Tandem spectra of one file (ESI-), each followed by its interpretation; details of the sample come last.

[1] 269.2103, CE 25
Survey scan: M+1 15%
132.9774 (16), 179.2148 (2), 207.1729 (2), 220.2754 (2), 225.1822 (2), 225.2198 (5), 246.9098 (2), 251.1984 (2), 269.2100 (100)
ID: Ion formula probably C16H29O3-. This scan alone may not settle the call. Elutes at 16.4 min.

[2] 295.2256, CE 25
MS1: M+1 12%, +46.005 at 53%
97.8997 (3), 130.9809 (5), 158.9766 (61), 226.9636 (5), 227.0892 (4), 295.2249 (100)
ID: Likely inorganic or metal-containing ion. This scan alone may not settle the call. Elutes at 16.4 min.

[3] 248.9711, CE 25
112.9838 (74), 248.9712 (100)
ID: Likely inorganic or metal-containing ion. The spectrum may be mixed. Elutes at 16.4 min.

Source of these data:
Species: Mus musculus
Acquired on: Thermo Q Exactive Plus Orbitrap
Study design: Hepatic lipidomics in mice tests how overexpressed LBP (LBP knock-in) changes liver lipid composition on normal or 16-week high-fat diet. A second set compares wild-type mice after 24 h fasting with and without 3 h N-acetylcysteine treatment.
Genotype: LBP overexpression knock-in (LBP KI/KI)
Treatment: high-fat diet
Method: negative mode, reversed phase C18
Material: liver
Time: 16 weeks
Title: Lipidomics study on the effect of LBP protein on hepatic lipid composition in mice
